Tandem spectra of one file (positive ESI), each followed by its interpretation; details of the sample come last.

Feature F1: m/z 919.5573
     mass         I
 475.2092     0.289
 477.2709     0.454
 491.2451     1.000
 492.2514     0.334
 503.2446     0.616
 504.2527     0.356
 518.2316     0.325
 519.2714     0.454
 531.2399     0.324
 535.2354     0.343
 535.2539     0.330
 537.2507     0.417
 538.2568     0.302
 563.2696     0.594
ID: No confident match or formula. It comes off at 10.3 min.

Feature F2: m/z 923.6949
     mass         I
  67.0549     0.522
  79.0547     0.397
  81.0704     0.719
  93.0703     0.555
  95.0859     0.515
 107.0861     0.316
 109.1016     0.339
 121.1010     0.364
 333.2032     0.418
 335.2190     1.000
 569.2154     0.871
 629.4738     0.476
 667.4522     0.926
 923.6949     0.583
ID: By mass alone: 109.1016 C8H13+, 107.0861 C8H11+, 95.0859 C7H11+, 93.0703 C7H9+, 81.0704 C6H9+, 79.0547 C6H7+. It comes off at 10.3 min.

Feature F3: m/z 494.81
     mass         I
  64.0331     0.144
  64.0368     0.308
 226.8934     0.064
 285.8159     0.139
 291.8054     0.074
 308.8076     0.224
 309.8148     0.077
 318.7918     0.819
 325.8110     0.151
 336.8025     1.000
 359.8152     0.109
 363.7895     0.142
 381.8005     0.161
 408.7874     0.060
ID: Likely inorganic or metal-containing ion. Estimated probability 0.80. It comes off at 10.4 min.

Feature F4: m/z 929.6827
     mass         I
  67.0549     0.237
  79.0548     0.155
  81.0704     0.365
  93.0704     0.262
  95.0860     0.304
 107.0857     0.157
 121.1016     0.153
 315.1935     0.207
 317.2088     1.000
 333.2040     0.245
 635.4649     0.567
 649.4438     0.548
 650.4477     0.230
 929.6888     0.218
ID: By mass alone: 107.0857 C8H11+, 95.0860 C7H11+, 93.0704 C7H9+, 81.0704 C6H9+, 79.0548 C6H7+, 67.0549 C5H7+. It comes off at 10.3 min.

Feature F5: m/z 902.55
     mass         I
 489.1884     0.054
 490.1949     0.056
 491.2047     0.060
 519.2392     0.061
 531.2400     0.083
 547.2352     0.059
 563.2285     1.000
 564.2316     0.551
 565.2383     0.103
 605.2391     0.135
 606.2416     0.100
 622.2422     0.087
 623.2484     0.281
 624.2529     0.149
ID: Tentatively C=Cc1c(C)c2cc3nc(c4c5[nH]c(cc6nc(cc1[nH]2)C(C=O)=C6CC)c(C)c5C(=O)C4(O)C(=O)OC)C(CCC(=O)OCC=C(C)CCCC(C)CCCC(C)CCCC(C)C)C3C or a related isomer (C55H72N4O7, [M+H]+). The selected precursor is its M+1 isotope peak. Estimated probability 0.53. It comes off at 10.4 min.

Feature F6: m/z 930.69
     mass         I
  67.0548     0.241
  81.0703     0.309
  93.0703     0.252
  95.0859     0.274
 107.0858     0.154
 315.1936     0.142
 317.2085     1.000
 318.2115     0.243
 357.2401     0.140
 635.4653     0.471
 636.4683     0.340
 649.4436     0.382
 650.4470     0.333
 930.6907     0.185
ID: Tentative composition C57H94NaO8+. It comes off at 10.3 min.

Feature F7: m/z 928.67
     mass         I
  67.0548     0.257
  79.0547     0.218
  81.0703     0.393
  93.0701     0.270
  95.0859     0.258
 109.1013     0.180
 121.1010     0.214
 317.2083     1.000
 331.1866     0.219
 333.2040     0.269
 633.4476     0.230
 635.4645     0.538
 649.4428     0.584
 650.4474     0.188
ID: Tentative composition C57H92NaO8+. It comes off at 10.4 min.

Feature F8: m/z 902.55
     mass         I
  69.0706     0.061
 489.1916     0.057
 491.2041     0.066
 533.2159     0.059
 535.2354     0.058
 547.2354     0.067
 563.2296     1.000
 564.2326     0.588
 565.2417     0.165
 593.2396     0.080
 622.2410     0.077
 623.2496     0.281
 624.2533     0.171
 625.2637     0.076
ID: Tentatively C=Cc1c(C)c2cc3nc(c4c5[nH]c(cc6nc(cc1[nH]2)C(C=O)=C6CC)c(C)c5C(=O)C4(O)C(=O)OC)C(CCC(=O)OCC=C(C)CCCC(C)CCCC(C)CCCC(C)C)C3C or a related isomer (C55H72N4O7, [M+H]+). The selected precursor is its M+1 isotope peak. Estimated probability 0.53. It comes off at 10.3 min.

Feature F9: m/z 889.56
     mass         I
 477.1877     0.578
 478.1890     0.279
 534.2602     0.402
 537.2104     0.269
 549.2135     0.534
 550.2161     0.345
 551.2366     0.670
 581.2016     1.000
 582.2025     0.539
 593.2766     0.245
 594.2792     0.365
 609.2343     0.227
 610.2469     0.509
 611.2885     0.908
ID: Unknown. It comes off at 10.4 min.

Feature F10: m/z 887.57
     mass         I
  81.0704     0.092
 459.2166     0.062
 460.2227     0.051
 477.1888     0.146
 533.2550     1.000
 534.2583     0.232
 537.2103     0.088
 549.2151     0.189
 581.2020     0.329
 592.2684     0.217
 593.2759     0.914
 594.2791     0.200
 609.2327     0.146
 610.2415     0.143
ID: By mass alone: 81.0704 C6H9+. It comes off at 10.4 min.

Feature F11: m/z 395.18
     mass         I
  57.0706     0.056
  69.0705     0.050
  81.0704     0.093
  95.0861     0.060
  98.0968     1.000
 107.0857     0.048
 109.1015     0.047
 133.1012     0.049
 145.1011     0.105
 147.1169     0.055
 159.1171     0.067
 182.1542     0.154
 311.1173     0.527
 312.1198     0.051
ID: By mass alone: 159.1171 C12H15+, 147.1169 C11H15+, 145.1011 C11H13+, 98.0968 C6H12N+, 95.0861 C7H11+, 81.0704 C6H9+, 69.0705 C5H9+. It comes off at 10.3 min.

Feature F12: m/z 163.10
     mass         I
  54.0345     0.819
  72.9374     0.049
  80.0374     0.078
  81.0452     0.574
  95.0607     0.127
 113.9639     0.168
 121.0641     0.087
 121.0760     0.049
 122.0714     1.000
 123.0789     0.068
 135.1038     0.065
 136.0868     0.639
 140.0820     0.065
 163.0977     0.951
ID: By mass alone: 95.0607 C5H7N2+, 81.0452 C4H5N2+. It comes off at 10.4 min.

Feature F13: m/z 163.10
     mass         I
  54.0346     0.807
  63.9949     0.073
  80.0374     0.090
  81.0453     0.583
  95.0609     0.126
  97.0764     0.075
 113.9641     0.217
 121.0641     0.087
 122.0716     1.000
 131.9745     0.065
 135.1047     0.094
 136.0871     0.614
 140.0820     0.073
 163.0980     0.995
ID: By mass alone: 122.0716 C6H8N3+, 95.0609 C5H7N2+, 81.0453 C4H5N2+. It comes off at 10.3 min.

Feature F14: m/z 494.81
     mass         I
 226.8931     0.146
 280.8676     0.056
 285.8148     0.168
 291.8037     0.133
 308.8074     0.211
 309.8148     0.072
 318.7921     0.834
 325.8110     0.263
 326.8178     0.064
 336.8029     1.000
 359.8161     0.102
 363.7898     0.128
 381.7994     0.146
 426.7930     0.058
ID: Likely inorganic or metal-containing ion. Estimated probability 0.80. It comes off at 10.3 min.

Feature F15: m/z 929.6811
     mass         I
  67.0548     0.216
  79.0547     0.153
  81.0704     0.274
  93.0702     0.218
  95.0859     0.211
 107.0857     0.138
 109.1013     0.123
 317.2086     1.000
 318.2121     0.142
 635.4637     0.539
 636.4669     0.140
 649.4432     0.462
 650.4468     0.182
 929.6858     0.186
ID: By mass alone: 109.1013 C8H13+, 107.0857 C8H11+, 95.0859 C7H11+, 93.0702 C7H9+, 81.0704 C6H9+, 79.0547 C6H7+, 67.0548 C5H7+. It comes off at 10.4 min.

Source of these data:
Source: Euphorbiaceae
Instrument: Q-Exactive Plus
Preparation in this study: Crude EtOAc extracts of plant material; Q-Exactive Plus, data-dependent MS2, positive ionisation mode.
Extract: ethyl acetate
Method: Q-Exactive Plus, ddMS2, positive mode
Material: plant crude extract
Setting: New Caledonia
Study: New Caledonian Euphorbiaceae part1
